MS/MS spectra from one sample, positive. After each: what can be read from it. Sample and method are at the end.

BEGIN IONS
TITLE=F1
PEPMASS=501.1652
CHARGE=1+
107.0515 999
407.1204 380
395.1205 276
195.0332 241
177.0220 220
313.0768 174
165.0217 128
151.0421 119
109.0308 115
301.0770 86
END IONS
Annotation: Ranked ion formulas (unconfirmed): C20H29N4O9S+ (score 0.09, explains 90%). Retention 6.1 min.

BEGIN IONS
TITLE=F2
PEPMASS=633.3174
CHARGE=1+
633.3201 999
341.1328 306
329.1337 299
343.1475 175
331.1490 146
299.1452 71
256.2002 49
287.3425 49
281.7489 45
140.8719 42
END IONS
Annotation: Ranked ion formulas (unconfirmed): C36H45N2O8+ (score 0.10, explains 63%). Retention 6.2 min.

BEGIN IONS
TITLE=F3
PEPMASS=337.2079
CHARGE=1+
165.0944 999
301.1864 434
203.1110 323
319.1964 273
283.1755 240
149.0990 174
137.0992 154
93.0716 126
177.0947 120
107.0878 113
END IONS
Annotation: Precursor loses H2O to 319.1964, 2 H2O to 301.1864, 3 H2O to 283.1755. Retention 6.2 min.

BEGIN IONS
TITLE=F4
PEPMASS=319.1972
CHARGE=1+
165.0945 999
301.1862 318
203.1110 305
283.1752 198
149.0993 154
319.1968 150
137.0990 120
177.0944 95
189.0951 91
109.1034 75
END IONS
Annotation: Precursor loses H2O to 301.1862, 2 H2O to 283.1752. Retention 6.2 min.

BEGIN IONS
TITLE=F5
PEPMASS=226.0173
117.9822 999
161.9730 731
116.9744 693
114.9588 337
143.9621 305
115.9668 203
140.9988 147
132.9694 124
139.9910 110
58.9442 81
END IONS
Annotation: Reads as inorganic or metal-containing ion. Confidence 0.80. Retention 6.4 min.

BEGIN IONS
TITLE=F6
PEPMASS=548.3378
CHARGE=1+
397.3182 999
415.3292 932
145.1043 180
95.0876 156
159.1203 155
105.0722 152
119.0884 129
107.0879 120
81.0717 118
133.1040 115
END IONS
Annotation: Tentative composition C27H51NO8P+. Confidence 0.69. Retention 6.5 min.

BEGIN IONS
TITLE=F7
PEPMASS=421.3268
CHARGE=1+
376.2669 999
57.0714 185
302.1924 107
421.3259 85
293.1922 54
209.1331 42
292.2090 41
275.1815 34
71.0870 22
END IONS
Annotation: Tentative composition C21H45N2O6+. Another ion of the same compound would help confirm this. Retention 6.5 min.

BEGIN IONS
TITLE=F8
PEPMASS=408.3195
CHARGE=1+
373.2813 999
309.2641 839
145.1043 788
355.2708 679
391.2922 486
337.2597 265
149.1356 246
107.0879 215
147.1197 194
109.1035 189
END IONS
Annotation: Precursor loses NH3 to 391.2922, H2O + NH3 to 373.2813. Retention 6.6 min.

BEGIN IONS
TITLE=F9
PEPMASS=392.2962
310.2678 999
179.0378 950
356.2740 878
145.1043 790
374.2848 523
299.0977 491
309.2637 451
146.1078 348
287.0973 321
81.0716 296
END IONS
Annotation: Precursor loses H2O to 374.2848, 2 H2O to 356.2740. Retention 6.6 min.

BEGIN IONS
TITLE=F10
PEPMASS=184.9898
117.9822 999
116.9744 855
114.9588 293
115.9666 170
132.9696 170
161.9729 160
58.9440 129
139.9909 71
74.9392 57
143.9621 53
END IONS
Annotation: Reads as inorganic or metal-containing ion. Confidence 0.80. Retention 6.6 min.

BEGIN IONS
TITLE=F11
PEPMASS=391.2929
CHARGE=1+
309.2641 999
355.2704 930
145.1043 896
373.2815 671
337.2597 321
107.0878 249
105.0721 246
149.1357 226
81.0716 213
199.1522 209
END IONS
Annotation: Composition C21H40N2NaO3+; not identified further. Another ion of the same compound would help confirm this. Some main peaks are unassigned, so the spectrum may be mixed. Retention 6.6 min.

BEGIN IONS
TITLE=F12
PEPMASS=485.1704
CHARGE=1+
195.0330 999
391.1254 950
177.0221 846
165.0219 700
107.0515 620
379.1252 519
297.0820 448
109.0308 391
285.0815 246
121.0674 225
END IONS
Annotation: Ranked ion formulas (unconfirmed): C20H29N4O8S+ (score 0.09, explains 92%). Retention 6.7 min.

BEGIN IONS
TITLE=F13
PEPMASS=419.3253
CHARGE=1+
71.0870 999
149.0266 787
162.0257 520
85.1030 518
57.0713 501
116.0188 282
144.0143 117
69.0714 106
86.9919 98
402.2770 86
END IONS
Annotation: Tentative composition C25H43N2O3+. A better scan would help confirm this. Some main peaks are unassigned, so the spectrum may be mixed. Retention 6.7 min.

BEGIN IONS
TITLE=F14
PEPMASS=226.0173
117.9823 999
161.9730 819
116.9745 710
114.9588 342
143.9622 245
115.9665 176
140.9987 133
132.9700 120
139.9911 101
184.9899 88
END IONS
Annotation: Reads as inorganic or metal-containing ion. Confidence 0.80. Retention 6.9 min.

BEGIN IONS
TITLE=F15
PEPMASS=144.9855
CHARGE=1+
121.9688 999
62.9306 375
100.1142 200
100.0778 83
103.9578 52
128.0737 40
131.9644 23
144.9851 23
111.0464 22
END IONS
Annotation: Reads as inorganic or metal-containing ion. Confidence 0.80. Retention 6.9 min.

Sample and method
Source: Mus musculus
Acquired on: Q Exactive
Study: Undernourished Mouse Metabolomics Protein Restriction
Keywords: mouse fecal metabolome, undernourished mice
